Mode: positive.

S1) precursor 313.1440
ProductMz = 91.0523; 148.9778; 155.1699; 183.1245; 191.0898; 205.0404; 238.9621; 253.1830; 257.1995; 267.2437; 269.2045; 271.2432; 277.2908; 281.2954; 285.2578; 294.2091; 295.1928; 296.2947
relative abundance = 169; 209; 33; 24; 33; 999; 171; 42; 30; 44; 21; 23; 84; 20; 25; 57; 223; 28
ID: Ion formula C19H21O4+; adduct and structure open. A better scan would help confirm this. Some main peaks are unassigned, so the spectrum may be mixed. RT = 12.8 min

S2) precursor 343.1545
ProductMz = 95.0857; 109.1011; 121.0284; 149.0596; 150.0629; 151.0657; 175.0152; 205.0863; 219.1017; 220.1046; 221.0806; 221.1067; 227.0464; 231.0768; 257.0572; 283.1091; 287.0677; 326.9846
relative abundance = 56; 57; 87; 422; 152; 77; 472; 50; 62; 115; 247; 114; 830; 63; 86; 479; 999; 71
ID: Likely calcium adduct ion: CaC14H27N2O5+. Confidence 0.51. RT = 11.9 min

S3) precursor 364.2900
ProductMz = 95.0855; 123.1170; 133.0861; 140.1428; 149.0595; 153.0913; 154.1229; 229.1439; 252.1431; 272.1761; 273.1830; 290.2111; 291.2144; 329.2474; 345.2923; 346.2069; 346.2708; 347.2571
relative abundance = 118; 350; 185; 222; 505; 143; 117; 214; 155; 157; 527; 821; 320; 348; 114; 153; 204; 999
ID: By mass alone: 140.1428 C9H18N+, 123.1170 C9H15+, 95.0855 C7H11+. RT = 11.6 min

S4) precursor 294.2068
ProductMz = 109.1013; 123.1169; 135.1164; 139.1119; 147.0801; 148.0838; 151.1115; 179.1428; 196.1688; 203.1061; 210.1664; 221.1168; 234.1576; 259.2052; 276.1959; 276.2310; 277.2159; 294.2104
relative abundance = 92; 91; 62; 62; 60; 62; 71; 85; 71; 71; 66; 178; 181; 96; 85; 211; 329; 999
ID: Losses from the precursor: H2O to 276.1959. By mass alone: 135.1164 C10H15+, 123.1169 C9H15+, 109.1013 C8H13+. RT = 11.3 min

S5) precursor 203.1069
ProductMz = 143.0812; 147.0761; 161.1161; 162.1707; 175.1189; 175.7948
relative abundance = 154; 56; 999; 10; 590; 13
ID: Ion formula C13H15O2+; adduct and structure open. A better scan would help confirm this. Some main peaks are unassigned, so the spectrum may be mixed. RT = 11.6 min

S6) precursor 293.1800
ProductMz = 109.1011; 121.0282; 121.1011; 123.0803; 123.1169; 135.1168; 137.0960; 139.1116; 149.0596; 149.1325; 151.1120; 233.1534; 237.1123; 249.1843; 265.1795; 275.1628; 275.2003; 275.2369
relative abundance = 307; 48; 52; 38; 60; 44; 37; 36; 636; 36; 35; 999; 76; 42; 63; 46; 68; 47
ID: By mass alone: 123.1169 C9H15+, 109.1011 C8H13+. RT = 12.3 min

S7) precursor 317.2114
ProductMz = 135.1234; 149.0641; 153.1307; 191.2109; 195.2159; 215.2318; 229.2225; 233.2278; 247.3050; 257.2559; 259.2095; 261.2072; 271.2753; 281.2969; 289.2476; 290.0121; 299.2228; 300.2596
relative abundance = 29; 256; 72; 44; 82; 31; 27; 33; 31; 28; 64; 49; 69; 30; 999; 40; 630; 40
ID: Ion formula C20H29O3+; adduct and structure open. A better scan would help confirm this. Some main peaks are unassigned, so the spectrum may be mixed. RT = 11.7 min

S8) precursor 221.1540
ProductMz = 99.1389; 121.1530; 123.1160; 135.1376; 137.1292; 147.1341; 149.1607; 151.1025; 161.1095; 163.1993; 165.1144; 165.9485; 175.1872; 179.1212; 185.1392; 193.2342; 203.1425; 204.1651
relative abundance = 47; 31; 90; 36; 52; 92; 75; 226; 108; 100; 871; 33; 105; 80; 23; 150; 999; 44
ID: Tentative composition C14H21O2+. Some main peaks are unassigned, so the spectrum may be mixed. RT = 13.0 min

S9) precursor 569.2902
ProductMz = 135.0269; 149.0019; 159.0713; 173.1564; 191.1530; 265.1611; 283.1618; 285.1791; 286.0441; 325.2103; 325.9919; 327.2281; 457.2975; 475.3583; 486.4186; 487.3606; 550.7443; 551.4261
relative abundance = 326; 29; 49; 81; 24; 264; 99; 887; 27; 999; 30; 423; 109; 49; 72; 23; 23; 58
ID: Tentative composition C36H41O6+. A better scan would help confirm this. Some main peaks are unassigned, so the spectrum may be mixed. RT = 12.7 min

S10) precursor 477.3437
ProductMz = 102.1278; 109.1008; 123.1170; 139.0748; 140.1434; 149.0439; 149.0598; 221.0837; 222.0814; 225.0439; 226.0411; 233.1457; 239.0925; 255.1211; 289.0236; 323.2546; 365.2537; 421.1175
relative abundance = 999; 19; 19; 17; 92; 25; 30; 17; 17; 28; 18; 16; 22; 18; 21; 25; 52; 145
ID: By mass alone: 140.1434 C9H18N+, 102.1278 C6H16N+. RT = 13.3 min

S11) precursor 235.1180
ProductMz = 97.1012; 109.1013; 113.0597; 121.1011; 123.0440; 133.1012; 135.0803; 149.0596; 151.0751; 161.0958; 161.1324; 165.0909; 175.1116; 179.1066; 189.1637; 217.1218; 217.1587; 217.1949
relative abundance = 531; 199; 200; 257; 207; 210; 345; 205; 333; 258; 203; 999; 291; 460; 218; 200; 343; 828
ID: By mass alone: 97.1012 C7H13+. RT = 11.6 min

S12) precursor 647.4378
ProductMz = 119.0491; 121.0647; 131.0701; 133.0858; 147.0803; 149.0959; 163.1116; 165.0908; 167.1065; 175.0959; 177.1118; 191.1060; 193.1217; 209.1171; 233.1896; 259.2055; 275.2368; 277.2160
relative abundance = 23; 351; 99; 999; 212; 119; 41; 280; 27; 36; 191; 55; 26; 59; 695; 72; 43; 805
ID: Tentatively Oxtoxynol-10, CC(C)(C)CC(C)(C)c1ccc(OCCOCCOCCOCCOCCOCCOCCOCCOCCOCCO)cc1 or a related isomer (C34H62O11, [M+H]+). Confidence 0.51. RT = 13.4 min.
Ranked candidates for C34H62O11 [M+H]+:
Oxtoxynol-10, CC(C)(C)CC(C)(C)c1ccc(OCCOCCOCCOCCOCCOCCOCCOCCOCCOCCO)cc1 0.38
CCCCCCCCc1ccc(OCCOCCOCCOCCOCCOCCOCCOCCOCCOCCO)cc1 0.10
CC(C)(C)CC(C)(C)c1ccccc1OCCOCCOCCOCCOCCOCCOCCOCCOCCOCCO 0.04
something else 0.48
Annotated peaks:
277.2160 C18H29O2+
275.2368 C19H31O+
259.2055 C18H27O+
233.1896 C16H25O+
209.1171 C12H17O3+
191.1060 C12H15O2+
177.1118 C8H17O4+
165.0908 C10H13O2+
163.1116 C11H15O+
149.0959 C10H13O+
147.0803 C10H11O+
133.0858 C6H13O3+
131.0701 C6H11O3+
121.0647 C8H9O+

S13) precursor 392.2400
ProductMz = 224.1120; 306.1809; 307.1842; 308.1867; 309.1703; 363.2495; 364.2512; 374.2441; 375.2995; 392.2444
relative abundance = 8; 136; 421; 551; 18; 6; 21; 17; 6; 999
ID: Candidate ion formulas, none certain: C17H34N3O7+ (score 0.16, explains 82%). RT = 13.0 min

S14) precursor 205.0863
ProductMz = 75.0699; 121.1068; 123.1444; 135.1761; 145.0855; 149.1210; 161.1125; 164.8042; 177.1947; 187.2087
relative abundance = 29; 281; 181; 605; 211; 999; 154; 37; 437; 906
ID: Tentative composition C12H13O3+. A better scan would help confirm this. Some main peaks are unassigned, so the spectrum may be mixed. RT = 13.0 min

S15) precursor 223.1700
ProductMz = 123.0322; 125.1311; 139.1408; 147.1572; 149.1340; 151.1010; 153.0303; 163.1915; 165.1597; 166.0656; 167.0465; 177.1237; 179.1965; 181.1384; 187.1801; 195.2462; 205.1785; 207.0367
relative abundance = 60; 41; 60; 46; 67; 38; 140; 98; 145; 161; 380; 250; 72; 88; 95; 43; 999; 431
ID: Ion formula C14H23O2+; adduct and structure open. A better scan would help confirm this. Some main peaks are unassigned, so the spectrum may be mixed. RT = 11.9 min

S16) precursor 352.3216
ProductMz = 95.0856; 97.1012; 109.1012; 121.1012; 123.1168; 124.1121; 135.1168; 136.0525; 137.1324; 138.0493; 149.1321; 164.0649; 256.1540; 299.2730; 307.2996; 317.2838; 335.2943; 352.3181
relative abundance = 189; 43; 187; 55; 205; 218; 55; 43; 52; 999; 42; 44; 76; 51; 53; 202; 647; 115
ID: Tentative composition C22H42NO2+. Confidence 0.86. RT = 12.1 min.
Annotated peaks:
352.3181 precursor
335.2943 C22H39O2+
317.2838 C22H37O+
307.2996 C21H39O+
299.2730 C22H35+
149.1321 C11H17+
137.1324 C10H17+
135.1168 C10H15+
124.1121 C8H14N+
123.1168 C9H15+
121.1012 C9H13+
109.1012 C8H13+
97.1012 C7H13+
95.0856 C7H11+

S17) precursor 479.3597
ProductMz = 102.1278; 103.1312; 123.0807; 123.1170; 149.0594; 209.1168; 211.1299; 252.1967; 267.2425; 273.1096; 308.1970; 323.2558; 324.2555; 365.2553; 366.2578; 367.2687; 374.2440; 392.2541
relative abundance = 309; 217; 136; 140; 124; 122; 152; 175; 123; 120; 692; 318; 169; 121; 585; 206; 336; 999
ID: By mass alone: 123.1170 C9H15+, 102.1278 C6H16N+. RT = 12.0 min

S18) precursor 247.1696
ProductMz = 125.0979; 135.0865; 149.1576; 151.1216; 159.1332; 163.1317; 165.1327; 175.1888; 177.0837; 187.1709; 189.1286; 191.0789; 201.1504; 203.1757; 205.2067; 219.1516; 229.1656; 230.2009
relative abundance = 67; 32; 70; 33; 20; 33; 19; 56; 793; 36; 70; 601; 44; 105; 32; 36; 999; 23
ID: Ion formula C16H23O2+; adduct and structure open. A better scan would help confirm this. Some main peaks are unassigned, so the spectrum may be mixed. RT = 12.2 min

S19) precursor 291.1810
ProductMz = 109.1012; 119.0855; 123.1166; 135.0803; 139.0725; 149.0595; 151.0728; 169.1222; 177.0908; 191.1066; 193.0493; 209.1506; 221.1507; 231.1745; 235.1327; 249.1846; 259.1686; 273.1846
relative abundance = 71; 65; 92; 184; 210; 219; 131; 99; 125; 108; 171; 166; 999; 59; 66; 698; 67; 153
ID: By mass alone: 123.1166 C9H15+, 119.0855 C9H11+, 109.1012 C8H13+. Candidate ion formulas, none certain: C15H23N4O2+ (score 0.12, explains 74%). RT = 11.5 min

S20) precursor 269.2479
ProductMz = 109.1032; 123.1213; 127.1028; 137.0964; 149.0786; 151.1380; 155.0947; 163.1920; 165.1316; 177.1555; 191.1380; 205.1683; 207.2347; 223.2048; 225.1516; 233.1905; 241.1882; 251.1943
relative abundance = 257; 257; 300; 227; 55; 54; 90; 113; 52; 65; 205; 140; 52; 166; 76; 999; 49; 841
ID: Ion formula C17H33O2+; adduct and structure open. A better scan would help confirm this. Some main peaks are unassigned, so the spectrum may be mixed. RT = 13.3 min

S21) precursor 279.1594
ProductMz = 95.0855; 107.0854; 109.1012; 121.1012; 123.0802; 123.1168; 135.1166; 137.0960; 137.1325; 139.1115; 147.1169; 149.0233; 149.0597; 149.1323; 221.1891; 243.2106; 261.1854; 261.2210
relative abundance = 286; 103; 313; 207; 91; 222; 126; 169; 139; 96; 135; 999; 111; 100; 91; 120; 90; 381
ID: C16H23O4+; most likely C16H22O4 as [M+H]+. No structure assigned. Confidence 0.95. RT = 13.1 min.
Ranked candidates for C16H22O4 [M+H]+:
Dibutyl phthalate, CCCCOC(=O)c1ccccc1C(=O)OCCCC 0.20
Diisobutyl phthalate, CC(C)COC(=O)c1ccccc1C(=O)OCC(C)C 0.11
MEHP, CCCCC(CC)COC(=O)c1ccccc1C(=O)O 0.06
Octyl hydrogen phthalate, CCCCCCCCOC(=O)c1ccccc1C(=O)O 0.04
something else 0.59
Annotated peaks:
149.1323 C11H17+
149.0597 C9H9O2+
149.0233 C8H5O3+
147.1169 C11H15+
139.1115 C9H15O+
137.1325 C10H17+
137.0960 C9H13O+
135.1166 C10H15+
123.1168 C9H15+
123.0802 C8H11O+
121.1012 C9H13+
109.1012 C8H13+
107.0854 C8H11+
95.0855 C7H11+

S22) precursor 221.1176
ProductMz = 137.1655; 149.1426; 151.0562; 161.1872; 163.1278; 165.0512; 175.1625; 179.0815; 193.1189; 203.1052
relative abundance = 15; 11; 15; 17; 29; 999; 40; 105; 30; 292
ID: Ion formula C13H17O3+; adduct and structure open. A better scan would help confirm this. Some main peaks are unassigned, so the spectrum may be mixed. RT = 11.4 min

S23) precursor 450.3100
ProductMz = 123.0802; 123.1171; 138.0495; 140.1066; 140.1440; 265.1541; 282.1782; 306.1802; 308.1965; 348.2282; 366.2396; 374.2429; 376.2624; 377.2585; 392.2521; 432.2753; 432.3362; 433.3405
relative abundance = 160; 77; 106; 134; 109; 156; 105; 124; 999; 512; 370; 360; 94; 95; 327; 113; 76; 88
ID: By mass alone: 140.1440 C9H18N+, 123.1171 C9H15+. RT = 12.0 min

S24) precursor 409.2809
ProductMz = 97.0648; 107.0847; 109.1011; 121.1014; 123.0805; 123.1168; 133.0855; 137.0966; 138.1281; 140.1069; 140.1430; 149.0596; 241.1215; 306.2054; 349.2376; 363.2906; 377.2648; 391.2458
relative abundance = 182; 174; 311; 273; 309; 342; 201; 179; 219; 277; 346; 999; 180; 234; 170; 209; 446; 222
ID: By mass alone: 140.1430 C9H18N+, 138.1281 C9H16N+, 137.0966 C9H13O+, 123.1168 C9H15+, 121.1014 C9H13+, 109.1011 C8H13+. RT = 11.4 min

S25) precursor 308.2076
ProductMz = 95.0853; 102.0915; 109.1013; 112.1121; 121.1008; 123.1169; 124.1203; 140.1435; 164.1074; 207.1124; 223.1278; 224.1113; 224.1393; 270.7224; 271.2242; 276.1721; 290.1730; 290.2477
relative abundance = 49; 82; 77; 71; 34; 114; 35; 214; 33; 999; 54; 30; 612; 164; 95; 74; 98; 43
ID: By mass alone: 140.1435 C9H18N+, 123.1169 C9H15+, 112.1121 C7H14N+, 109.1013 C8H13+. RT = 11.9 min

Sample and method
Species: Homo sapiens
Mass spectrometer: LTQ Orbitrap Velos
Method: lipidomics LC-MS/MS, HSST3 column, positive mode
Time: 36 h
Treatment: mock infection (control)
Material: primary lung fibroblasts
Dataset: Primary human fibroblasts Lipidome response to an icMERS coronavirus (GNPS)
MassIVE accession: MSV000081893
